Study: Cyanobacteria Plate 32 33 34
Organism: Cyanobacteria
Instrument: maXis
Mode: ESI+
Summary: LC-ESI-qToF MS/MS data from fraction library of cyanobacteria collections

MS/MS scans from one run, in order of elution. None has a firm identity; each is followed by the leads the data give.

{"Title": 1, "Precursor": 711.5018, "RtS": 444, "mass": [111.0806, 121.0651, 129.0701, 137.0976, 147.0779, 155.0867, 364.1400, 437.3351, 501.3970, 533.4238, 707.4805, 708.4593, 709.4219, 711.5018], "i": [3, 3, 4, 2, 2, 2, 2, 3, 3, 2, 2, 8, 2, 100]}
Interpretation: By mass alone: 129.0701 C10H9+, 121.0651 C8H9O+. Formula: undetermined. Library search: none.

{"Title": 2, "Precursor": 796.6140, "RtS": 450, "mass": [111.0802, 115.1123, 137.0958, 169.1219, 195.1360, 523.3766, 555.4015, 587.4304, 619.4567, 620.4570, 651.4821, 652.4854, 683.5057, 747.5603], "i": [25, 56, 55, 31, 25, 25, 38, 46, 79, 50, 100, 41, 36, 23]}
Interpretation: By mass alone: 115.1123 C7H15O+. Formula: undetermined. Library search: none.

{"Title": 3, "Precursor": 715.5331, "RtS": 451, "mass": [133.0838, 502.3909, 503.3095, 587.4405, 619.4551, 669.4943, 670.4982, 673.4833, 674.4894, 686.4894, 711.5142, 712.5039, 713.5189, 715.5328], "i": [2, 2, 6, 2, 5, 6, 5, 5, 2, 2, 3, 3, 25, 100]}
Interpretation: Losses from the precursor: C3H6 to 673.4833. Formula: undetermined. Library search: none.

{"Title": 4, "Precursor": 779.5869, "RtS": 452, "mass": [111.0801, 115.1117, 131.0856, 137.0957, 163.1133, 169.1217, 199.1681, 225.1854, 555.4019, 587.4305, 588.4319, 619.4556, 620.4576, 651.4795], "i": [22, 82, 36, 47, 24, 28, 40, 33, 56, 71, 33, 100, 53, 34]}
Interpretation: By mass alone: 131.0856 C10H11+. Formula: undetermined. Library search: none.

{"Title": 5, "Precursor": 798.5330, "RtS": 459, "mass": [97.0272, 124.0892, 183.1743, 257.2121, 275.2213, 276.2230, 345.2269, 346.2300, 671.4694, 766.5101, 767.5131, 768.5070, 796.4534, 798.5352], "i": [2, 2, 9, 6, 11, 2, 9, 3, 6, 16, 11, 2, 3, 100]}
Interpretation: Formula: undetermined. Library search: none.

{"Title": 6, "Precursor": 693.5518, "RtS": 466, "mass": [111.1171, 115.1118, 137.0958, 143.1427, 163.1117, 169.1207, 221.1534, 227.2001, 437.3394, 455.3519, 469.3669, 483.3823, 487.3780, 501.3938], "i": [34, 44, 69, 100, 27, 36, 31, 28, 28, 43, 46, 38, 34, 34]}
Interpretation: By mass alone: 111.1171 C8H15+. Formula: undetermined. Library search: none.

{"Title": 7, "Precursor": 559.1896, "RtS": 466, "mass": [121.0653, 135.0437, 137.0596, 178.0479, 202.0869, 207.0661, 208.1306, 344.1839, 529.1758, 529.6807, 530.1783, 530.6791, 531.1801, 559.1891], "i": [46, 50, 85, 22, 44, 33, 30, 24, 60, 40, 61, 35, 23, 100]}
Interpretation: Losses from the precursor: CH2O to 529.1758. By mass alone: 121.0653 C8H9O+. Formula: undetermined. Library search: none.

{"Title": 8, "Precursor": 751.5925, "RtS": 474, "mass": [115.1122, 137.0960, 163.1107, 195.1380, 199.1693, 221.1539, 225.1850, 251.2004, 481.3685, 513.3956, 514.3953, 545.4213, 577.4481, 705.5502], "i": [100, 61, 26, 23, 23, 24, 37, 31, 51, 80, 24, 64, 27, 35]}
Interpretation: Losses from the precursor: C2H6O to 705.5502. By mass alone: 115.1122 C7H15O+. Formula: undetermined. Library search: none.

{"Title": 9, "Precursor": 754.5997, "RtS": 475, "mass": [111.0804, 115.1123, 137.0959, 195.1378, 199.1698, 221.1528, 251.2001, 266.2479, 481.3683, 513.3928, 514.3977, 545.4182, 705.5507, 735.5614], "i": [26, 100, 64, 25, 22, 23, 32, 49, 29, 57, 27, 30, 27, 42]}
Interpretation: Tentative formulas, best first: C47H80NO6+ (score 0.74, explains 85%). If right, neutral C47H76O6, [M+NH4]+. If C47H80NO6+: fragments: 545.4182 C34H57O5+, 513.3928 C33H53O4+, 481.3683 C32H49O3+, 266.2479 C17H32NO+, 251.2001 C16H27O2+, 221.1528 C14H21O2+, 199.1698 C12H23O2+, 195.1378 C12H19O2+, 137.0959 C9H13O+, 115.1123 C7H15O+, 111.0804 C7H11O+. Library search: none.

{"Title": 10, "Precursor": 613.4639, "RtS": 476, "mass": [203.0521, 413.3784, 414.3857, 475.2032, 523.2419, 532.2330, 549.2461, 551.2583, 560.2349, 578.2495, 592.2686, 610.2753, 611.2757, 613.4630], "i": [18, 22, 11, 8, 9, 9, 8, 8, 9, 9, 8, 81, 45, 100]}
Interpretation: The ion is C33H66NaO8+. Another ion of the same compound would help confirm this.

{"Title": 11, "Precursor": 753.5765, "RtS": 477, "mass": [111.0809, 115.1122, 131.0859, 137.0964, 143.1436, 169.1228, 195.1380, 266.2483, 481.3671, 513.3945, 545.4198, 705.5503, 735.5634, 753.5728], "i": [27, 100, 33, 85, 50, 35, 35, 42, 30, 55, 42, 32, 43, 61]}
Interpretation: Losses from the precursor: H2O to 735.5634. By mass alone: 169.1228 C10H17O2+, 143.1436 C9H19O+, 137.0964 C9H13O+, 131.0859 C10H11+, 115.1122 C7H15O+, 111.0809 C7H11O+. Tentative formulas, best first: C39H82N2O9P+ (score 0.24, explains 100%). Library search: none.

{"Title": 12, "Precursor": 557.3934, "RtS": 484, "mass": [190.0822, 215.1235, 220.0946, 415.2374, 493.3361, 495.3549, 496.3583, 525.3652, 526.3640, 527.3801, 528.3846, 530.1813, 541.3723, 557.3921], "i": [8, 7, 14, 11, 9, 6, 6, 10, 7, 10, 6, 6, 6, 100], "label": ["", "", "C10H15NNaO3+", "", "", "", "", "C30H50N2NaO4+ (CH4O lost)", "", "C30H52N2NaO4+ (CH2O lost)", "", "", "C31H52NNaO5+•", "C31H54N2NaO5+ precursor"]}
Interpretation: Ion C31H54N2NaO5+, likely [M+Na]+ of C31H54N2O5; structure open. This scan alone may not settle the call.
Structure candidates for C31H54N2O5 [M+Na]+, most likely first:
- CCCCCCCCCC(C)=CC(CC=CCCC(=O)N(C)C(COC)C(=O)N1CCCC1C(C)=O)OC (22%)
- none of these (78%)

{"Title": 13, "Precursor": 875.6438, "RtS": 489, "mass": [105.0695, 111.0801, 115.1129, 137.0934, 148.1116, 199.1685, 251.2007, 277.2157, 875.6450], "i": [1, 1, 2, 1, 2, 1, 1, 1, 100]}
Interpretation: By mass alone: 148.1116 C10H14N+, 105.0695 C8H9+. Formula: undetermined. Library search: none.

{"Title": 14, "Precursor": 631.4188, "RtS": 490, "mass": [107.0853, 143.0846, 145.1001, 201.0395, 201.1731, 203.0536, 204.0532, 393.3528, 411.3644, 613.4088, 614.4131, 629.4089, 631.4177], "i": [5, 10, 8, 9, 6, 71, 9, 5, 9, 33, 21, 8, 100], "label": ["C8H11+", "C11H11+", "C11H13+", "C8H9O6+", "", "", "", "C29H45+", "C29H47O+", "C35H58NaO7+ (H2O lost)", "C35H59NaO7+•", "", "C35H60NaO8+ precursor"]}
Interpretation: Ion C35H60NaO8+, likely [M+Na]+ of C35H60O8; structure open.

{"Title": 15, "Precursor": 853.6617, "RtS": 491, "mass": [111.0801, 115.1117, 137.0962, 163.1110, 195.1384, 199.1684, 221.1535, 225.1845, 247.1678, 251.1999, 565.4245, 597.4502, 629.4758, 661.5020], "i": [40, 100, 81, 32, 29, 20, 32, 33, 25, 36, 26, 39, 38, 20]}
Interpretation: Formula: undetermined. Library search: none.

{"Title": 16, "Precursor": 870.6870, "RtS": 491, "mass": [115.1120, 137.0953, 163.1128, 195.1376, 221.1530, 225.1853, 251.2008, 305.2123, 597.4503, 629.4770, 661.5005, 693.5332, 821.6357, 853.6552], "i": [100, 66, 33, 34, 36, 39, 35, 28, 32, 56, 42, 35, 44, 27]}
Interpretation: Losses from the precursor: NH3 to 853.6552. By mass alone: 163.1128 C11H15O+, 115.1120 C7H15O+. Formula: undetermined. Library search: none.

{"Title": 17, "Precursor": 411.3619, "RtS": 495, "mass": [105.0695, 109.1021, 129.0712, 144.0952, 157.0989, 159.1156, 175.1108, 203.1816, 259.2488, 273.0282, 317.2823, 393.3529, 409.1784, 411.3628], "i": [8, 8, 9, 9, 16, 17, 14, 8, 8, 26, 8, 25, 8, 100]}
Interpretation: Tentative composition C29H47O+.

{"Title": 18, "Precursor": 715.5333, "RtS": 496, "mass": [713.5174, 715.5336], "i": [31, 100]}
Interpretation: Tentative formulas, best first: C40H75O10+ (score 0.10, explains 63%). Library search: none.

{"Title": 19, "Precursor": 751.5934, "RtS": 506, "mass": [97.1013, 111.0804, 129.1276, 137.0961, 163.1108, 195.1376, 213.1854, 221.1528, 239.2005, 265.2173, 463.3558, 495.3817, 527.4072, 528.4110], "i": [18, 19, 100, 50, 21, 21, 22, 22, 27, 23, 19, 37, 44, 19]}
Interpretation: By mass alone: 97.1013 C7H13+. Tentative formulas, best first: C40H84N2O8P+ (score 0.09, explains 100%). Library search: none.

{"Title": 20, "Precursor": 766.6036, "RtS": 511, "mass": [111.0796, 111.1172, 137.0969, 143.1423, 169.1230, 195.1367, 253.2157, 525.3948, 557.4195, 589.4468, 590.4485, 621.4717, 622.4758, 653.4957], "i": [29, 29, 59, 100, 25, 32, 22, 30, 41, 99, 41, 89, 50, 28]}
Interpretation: By mass alone: 169.1230 C10H17O2+, 137.0969 C9H13O+, 111.1172 C8H15+. Formula: undetermined. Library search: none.

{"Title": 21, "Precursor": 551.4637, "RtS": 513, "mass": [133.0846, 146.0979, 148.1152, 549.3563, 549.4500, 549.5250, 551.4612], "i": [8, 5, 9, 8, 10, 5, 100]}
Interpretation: Tentative composition C29H63N2O7+. Another ion of the same compound would help confirm this.

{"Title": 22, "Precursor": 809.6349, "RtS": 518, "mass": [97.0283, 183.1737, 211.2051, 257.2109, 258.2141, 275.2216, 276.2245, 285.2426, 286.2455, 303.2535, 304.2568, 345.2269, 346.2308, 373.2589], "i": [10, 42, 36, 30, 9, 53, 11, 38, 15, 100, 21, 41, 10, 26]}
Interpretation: Formula: undetermined. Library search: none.

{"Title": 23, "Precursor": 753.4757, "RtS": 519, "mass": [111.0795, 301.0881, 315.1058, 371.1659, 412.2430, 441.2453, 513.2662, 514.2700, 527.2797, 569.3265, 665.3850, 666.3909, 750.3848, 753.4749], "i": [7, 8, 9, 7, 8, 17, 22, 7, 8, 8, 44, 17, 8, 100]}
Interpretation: Tentative formulas, best first: C36H69N2O14+ (score 0.17, explains 91%). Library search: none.

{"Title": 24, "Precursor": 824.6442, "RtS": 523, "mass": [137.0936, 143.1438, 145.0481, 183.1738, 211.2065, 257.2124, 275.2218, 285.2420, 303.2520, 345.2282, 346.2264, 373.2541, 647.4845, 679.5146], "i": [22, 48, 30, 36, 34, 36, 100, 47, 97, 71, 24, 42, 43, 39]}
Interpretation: By mass alone: 143.1438 C9H19O+. Formula: undetermined. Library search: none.

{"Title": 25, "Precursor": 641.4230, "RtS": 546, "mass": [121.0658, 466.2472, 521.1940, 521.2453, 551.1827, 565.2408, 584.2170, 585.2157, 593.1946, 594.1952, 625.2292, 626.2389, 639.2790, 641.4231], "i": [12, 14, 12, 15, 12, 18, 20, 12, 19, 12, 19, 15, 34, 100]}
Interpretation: By mass alone: 121.0658 C8H9O+. Formula: undetermined. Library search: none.

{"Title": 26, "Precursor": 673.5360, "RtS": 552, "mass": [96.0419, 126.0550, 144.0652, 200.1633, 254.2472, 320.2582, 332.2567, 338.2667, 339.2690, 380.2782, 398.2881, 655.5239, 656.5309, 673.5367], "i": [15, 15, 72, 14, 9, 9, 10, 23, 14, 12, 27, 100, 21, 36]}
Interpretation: Losses from the precursor: H2O to 655.5239. By mass alone: 144.0652 C6H10NO3+. Formula: undetermined. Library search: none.

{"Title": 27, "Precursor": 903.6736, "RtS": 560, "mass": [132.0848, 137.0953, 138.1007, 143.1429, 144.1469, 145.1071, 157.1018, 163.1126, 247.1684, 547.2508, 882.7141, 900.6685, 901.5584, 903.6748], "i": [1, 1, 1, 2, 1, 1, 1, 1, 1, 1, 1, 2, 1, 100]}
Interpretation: By mass alone: 163.1126 C11H15O+, 157.1018 C12H13+. Formula: undetermined. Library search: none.

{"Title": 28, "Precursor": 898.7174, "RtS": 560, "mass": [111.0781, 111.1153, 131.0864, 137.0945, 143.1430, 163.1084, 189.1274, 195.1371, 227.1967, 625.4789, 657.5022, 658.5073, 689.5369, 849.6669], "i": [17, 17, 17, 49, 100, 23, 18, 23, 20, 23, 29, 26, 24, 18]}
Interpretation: By mass alone: 131.0864 C10H11+. Formula: undetermined. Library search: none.

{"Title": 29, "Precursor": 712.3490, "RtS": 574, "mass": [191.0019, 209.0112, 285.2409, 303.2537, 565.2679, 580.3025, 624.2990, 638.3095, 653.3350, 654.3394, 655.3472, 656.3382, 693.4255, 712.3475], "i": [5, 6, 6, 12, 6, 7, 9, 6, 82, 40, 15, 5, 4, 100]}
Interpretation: Tentative formulas, best first: C42H50NO9+ (score 0.19, explains 83%). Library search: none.
